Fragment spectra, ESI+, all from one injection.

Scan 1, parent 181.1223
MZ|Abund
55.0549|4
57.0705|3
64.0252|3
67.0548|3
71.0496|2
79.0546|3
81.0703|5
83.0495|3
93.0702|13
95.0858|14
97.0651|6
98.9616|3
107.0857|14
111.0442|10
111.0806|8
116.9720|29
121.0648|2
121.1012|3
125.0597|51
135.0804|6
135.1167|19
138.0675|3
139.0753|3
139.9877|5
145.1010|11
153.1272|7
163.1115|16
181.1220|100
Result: Small ions: 135.1167 C10H15+, 135.0804 C9H11O+, 125.0597 C7H9O2+, 121.1012 C9H13+, 111.0806 C7H11O+, 111.0442 C6H7O2+, 107.0857 C8H11+, 97.0651 C6H9O+, 95.0858 C7H11+, 93.0702 C7H9+, 83.0495 C5H7O+, 81.0703 C6H9+, 79.0546 C6H7+, 67.0548 C5H7+, 55.0549 C4H7+. RT = 6.1 min

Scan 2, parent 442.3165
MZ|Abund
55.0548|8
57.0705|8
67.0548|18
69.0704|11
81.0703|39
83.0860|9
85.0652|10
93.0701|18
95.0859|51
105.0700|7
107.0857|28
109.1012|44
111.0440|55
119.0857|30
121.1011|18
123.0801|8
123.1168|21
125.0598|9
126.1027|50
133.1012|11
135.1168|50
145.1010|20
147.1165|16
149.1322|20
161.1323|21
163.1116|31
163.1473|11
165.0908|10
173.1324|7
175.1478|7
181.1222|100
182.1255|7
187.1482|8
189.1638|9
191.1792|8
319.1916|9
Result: Small ions: 173.1324 C13H17+, 161.1323 C12H17+, 145.1010 C11H13+, 135.1168 C10H15+, 133.1012 C10H13+, 126.1027 C6H12N3+, 125.0598 C7H9O2+, 123.1168 C9H15+, 121.1011 C9H13+, 119.0857 C9H11+, 111.0440 C6H7O2+, 109.1012 C8H13+, 107.0857 C8H11+, 105.0700 C8H9+, 95.0859 C7H11+, 93.0701 C7H9+, 85.0652 C5H9O+, 83.0860 C6H11+, 81.0703 C6H9+, 69.0704 C5H9+, 67.0548 C5H7+, 57.0705 C4H9+, 55.0548 C4H7+. RT = 6.1 min

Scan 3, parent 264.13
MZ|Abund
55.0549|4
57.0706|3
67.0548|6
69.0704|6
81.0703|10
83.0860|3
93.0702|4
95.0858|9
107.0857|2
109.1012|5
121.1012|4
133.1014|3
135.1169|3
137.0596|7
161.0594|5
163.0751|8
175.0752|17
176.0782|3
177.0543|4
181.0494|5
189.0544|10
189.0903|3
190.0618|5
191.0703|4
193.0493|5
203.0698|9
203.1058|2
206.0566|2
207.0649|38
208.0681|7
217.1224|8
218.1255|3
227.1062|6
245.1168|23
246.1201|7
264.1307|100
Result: Small ions: 109.1012 C8H13+, 55.0549 C4H7+. RT = 6.1 min

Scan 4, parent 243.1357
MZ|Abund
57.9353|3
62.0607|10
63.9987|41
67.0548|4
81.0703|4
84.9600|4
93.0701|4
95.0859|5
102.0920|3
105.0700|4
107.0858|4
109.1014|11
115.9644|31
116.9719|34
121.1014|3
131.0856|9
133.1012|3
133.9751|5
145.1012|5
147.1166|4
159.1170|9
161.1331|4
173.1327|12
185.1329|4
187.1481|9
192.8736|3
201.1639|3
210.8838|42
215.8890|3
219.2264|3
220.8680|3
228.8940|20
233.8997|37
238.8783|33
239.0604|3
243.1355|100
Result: Small ions: 173.1327 C13H17+, 161.1331 C12H17+, 159.1170 C12H15+, 147.1166 C11H15+, 145.1012 C11H13+, 133.1012 C10H13+, 131.0856 C10H11+, 121.1014 C9H13+, 109.1014 C8H13+, 107.0858 C8H11+, 105.0700 C8H9+, 102.0920 C5H12NO+, 95.0859 C7H11+, 93.0701 C7H9+, 81.0703 C6H9+, 67.0548 C5H7+, 62.0607 C2H8NO+. RT = 6.1 min

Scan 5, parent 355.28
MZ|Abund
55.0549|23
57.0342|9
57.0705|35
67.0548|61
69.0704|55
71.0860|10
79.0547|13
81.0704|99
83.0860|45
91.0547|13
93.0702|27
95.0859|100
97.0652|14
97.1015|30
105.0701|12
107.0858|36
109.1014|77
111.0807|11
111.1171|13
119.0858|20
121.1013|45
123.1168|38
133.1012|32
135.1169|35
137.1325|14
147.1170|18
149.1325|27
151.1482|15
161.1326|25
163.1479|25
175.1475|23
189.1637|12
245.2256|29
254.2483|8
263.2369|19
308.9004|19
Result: Small ions: 151.1482 C11H19+, 149.1325 C11H17+, 147.1170 C11H15+, 137.1325 C10H17+, 135.1169 C10H15+, 133.1012 C10H13+, 123.1168 C9H15+, 121.1013 C9H13+, 119.0858 C9H11+, 111.1171 C8H15+, 111.0807 C7H11O+, 109.1014 C8H13+, 107.0858 C8H11+, 105.0701 C8H9+, 97.1015 C7H13+, 97.0652 C6H9O+, 95.0859 C7H11+, 93.0702 C7H9+, 91.0547 C7H7+, 83.0860 C6H11+, 81.0704 C6H9+, 79.0547 C6H7+, 71.0860 C5H11+, 69.0704 C5H9+, 67.0548 C5H7+, 57.0705 C4H9+, 55.0549 C4H7+. RT = 6.2 min

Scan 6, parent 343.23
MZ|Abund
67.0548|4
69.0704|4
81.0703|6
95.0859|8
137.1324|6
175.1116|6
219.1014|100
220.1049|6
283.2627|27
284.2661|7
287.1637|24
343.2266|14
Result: Small ions: 137.1324 C10H17+, 95.0859 C7H11+, 81.0703 C6H9+. RT = 6.2 min

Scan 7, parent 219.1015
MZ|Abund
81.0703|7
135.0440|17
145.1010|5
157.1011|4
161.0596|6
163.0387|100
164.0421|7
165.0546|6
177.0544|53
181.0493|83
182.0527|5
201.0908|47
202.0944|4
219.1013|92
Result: Small ions: 81.0703 C6H9+. RT = 6.2 min

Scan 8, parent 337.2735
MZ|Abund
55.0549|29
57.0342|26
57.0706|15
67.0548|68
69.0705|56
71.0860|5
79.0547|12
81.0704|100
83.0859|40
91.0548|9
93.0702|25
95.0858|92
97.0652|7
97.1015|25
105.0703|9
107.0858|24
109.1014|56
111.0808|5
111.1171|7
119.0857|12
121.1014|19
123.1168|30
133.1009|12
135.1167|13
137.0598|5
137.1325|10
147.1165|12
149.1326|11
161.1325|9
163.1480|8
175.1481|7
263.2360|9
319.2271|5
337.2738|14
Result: Small ions: 163.1480 C12H19+, 161.1325 C12H17+, 149.1326 C11H17+, 147.1165 C11H15+, 137.1325 C10H17+, 135.1167 C10H15+, 133.1009 C10H13+, 123.1168 C9H15+, 121.1014 C9H13+, 119.0857 C9H11+, 111.1171 C8H15+, 111.0808 C7H11O+, 109.1014 C8H13+, 107.0858 C8H11+, 105.0703 C8H9+, 97.1015 C7H13+, 97.0652 C6H9O+, 95.0858 C7H11+, 93.0702 C7H9+, 91.0548 C7H7+, 83.0859 C6H11+, 81.0704 C6H9+, 79.0547 C6H7+, 69.0705 C5H9+, 67.0548 C5H7+. RT = 6.2 min

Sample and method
Organism: Euphorbiaceae
Mass spectrometer: Q-Exactive Plus
Preparation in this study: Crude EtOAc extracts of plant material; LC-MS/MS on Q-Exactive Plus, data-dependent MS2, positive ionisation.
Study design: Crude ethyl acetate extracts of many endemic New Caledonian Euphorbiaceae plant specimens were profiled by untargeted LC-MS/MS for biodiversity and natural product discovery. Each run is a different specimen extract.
Extract: ethyl acetate
Material: plant crude extract
Setting: New Caledonia
Method: Q-Exactive Plus, ddMS2, positive mode
Dataset: New Caledonian Euphorbiaceae part2
